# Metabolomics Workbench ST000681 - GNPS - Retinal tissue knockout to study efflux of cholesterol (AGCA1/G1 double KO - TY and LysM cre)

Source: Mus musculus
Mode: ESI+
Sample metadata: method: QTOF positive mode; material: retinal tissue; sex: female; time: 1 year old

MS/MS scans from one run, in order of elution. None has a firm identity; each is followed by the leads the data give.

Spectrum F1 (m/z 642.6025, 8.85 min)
607.5650|100%[C39H75O4+ loss of H2O + NH3] 301.1404|24% 341.3053|13%[C21H41O3+] 642.5976|10%[C39H80NO5+ (precursor)] 579.5407|6% 478.3889|5%
579.2968|4% 625.5737|2%
Assignment: Ion formula probably C39H80NO5+.

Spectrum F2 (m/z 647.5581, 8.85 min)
647.5591|100%[C39H76NaO5+ (precursor)] 607.5674|100%[C39H75O4+ loss of HNaO] 341.3028|14%[C21H41O3+] 301.1402|9% 642.6036|7% 612.5969|6%
579.5335|4% 478.3909|3% 579.2902|2%
Assignment: Ion formula probably C39H76NaO5+.

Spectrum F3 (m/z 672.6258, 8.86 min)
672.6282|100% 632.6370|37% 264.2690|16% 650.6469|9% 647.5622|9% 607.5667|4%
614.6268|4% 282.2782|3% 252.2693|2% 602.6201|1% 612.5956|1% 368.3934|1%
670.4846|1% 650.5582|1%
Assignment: The ion is C42H83NNaO3+. Another ion of the same compound would help confirm this.

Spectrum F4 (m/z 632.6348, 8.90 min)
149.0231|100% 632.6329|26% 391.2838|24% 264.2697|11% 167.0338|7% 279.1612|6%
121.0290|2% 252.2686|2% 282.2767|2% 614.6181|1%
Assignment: Ion formula probably C42H82NO2+. A better scan would help confirm this. Some main peaks are unassigned, so the spectrum may be mixed.

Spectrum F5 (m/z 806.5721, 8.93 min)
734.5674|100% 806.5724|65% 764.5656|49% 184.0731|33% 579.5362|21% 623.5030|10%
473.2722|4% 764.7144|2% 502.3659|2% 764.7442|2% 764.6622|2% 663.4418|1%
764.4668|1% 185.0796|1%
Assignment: Ion formula probably C46H81NO8P+. A better scan would help confirm this.

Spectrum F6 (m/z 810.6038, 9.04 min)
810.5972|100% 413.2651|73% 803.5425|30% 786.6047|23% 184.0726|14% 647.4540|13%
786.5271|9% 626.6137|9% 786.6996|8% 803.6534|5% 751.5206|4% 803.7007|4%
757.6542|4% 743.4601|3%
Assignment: The ion is C46H85NO8P+. A better scan would help confirm this.

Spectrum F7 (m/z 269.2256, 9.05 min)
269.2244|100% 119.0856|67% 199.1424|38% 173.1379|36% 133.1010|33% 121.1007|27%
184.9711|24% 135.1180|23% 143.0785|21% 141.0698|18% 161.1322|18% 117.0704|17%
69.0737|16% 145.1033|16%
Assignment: Ion formula probably C20H29+.

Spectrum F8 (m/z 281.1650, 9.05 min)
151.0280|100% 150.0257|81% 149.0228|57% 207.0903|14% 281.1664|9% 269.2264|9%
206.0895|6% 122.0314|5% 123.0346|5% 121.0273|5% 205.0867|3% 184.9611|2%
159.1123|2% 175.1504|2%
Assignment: Ion formula probably C16H23O4+. The selected precursor is its M+2 isotope peak.

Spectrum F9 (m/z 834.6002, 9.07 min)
834.5999|100%[C48H85NO8P+ (precursor)] 413.2657|55% 666.6071|24% 184.0723|21%[C5H15NO4P+] 646.6478|9% 664.4567|7%
350.3415|3%[C23H44NO+] 301.1421|3% 551.5032|2%[C35H67O4+] 649.6262|2% 664.6617|2% 393.2902|2%
664.5857|2% 664.4991|2%
Assignment: Probably PC 40:6, C48H84NO8P, as [M+H]+. Confidence 0.75.

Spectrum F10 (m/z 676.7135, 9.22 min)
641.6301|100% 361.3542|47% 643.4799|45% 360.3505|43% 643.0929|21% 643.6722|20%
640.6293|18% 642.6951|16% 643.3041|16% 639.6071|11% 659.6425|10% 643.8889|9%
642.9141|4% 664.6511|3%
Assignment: Likely inorganic or metal-containing ion. Confidence 0.80.

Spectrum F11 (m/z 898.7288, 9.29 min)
898.7292|100%[C59H96NO5+ (precursor)] 553.4613|30%[C37H61O3+] 881.7026|20%[C59H93O5+ loss of NH3] 863.6932|6%[C59H91O4+ loss of H2O + NH3] 385.2736|6%[C25H37O3+] 311.2369|2%[C22H31O+]
479.4235|2%[C34H55O+] 293.2263|1%[C22H29+] 555.4790|1% 838.5477|1% 895.8611|1%
Assignment: Ion formula probably C59H96NO5+.

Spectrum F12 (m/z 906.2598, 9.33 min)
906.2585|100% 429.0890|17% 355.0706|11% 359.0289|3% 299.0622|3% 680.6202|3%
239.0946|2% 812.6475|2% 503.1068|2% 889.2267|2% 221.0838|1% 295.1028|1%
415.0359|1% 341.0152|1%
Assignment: Likely siloxane background ion. Confidence 0.95.

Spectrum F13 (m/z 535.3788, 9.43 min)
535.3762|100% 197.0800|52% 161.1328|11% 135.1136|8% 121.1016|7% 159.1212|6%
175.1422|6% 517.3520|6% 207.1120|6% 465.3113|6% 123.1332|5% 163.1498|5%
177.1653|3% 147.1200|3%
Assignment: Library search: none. No formula scored well. Fragments with one fitting formula: 161.1328 C12H17+, 121.1016 C9H13+.

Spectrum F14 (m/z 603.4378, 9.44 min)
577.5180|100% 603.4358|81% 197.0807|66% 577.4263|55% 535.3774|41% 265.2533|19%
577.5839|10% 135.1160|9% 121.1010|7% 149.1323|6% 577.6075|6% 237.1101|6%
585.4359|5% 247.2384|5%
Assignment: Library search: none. No formula scored well. Fragments with one fitting formula: 149.1323 C11H17+, 135.1160 C10H15+, 121.1010 C9H13+.

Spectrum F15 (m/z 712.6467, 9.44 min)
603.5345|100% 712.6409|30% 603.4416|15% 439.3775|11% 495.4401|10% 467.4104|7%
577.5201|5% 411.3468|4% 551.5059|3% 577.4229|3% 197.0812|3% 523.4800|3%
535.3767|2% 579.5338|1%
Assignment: The ion is C43H86NO6+. A better scan would help confirm this. Some main peaks are unassigned, so the spectrum may be mixed.

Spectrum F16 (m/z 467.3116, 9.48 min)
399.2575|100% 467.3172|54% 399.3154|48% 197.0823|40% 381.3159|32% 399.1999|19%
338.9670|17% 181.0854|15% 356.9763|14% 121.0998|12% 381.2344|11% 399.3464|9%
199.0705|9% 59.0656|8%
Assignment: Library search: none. No formula scored well.

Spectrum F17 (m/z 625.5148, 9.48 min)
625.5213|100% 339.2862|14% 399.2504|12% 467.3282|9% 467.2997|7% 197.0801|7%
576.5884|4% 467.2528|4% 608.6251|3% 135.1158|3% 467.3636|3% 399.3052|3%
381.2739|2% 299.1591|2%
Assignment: Ion formula probably C41H69O4+. A better scan would help confirm this.

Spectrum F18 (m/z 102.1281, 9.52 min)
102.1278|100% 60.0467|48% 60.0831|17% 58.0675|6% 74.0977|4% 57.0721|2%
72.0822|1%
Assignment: Ion formula probably C6H16N+.

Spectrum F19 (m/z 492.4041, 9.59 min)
102.1282|100% 492.4063|65%[C30H54NO4+ (precursor)] 309.2277|16%[C18H31NO3+•] 475.3005|7% 363.1711|5% 419.2347|3%
60.0832|3% 326.2495|2% 326.1930|2% 307.1089|2% 149.0228|2% 391.2855|2%
285.1682|2% 326.3264|1%
Assignment: Ion formula probably C30H54NO4+. A better scan would help confirm this. Confidence 0.80.

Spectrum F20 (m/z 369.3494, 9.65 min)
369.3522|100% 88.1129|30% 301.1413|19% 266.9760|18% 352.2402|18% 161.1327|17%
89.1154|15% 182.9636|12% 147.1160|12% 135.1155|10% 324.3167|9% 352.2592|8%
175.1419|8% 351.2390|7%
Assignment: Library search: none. No formula scored well. Fragments with one fitting formula: 161.1327 C12H17+, 147.1160 C11H15+.

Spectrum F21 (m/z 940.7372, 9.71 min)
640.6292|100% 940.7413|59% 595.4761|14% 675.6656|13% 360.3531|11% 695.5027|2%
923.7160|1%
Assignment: Ion formula probably C61H98NO6+.

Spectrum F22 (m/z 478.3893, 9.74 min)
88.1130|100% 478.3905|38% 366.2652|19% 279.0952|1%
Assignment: Ion formula probably C29H52NO4+. A better scan would help confirm this.

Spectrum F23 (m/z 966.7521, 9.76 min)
966.7579|100%[C63H100NO6+ (precursor)] 621.4874|15%[C41H65O4+] 841.1600|15% 478.3909|14%[C29H52NO4+] 840.7065|12%[C53H94NO6+ loss of C10H6] 840.6077|11%[C54H82NO6+ loss of C9H18]
655.5676|9% 623.5039|7%[C41H67O4+] 492.4091|7% 495.4382|4%[C31H59O4+] 840.8005|3% 840.5526|3%
840.7563|2% 695.5114|2%[C43H69NO6+•]
Assignment: Ion formula probably C63H100NO6+. Confidence 0.77.

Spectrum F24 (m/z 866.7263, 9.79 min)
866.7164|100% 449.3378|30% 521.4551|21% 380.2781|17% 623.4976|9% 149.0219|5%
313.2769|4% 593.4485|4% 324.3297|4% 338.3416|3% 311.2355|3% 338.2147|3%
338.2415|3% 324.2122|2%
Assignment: Ion formula probably C55H96NO6+. A better scan would help confirm this.

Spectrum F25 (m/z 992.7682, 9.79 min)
992.7724|100%[C65H102NO6+ (precursor)] 866.7229|70%[C55H96NO6+ loss of C10H6] 647.5032|17%[C43H67O4+] 521.4600|16% 449.3393|13%[C31H45O2+] 623.5016|11%[C41H67O4+]
380.2787|7%[C22H38NO4+] 671.5009|4%[C45H67O4+] 593.4548|3%[C39H61O4+] 313.2718|3%[C19H37O3+] 593.5062|3% 311.2330|3%
866.8287|3% 849.7198|2%
Assignment: Ion formula probably C65H102NO6+. Confidence 0.86.

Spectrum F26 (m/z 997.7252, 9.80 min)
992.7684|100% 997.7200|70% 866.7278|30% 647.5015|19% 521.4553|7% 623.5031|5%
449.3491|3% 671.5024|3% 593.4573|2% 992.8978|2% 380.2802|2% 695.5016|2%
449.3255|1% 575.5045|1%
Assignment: Ion formula probably C65H98NaO6+. Another ion of the same compound would help confirm this.

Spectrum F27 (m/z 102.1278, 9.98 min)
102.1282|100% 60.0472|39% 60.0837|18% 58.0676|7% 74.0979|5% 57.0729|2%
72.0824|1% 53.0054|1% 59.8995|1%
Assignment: Ion formula probably C6H16N+.

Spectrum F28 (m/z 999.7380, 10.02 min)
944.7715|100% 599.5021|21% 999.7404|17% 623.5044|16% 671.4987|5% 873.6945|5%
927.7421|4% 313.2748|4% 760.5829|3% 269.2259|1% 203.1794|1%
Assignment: Ion formula probably C65H100NaO6+. Another ion of the same compound would help confirm this. Some main peaks are unassigned, so the spectrum may be mixed.

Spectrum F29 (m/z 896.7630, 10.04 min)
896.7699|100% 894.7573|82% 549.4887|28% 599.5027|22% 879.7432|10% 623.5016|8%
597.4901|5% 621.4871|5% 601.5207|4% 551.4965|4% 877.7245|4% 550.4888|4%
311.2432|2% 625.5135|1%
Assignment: The ion is C57H102NO6+.
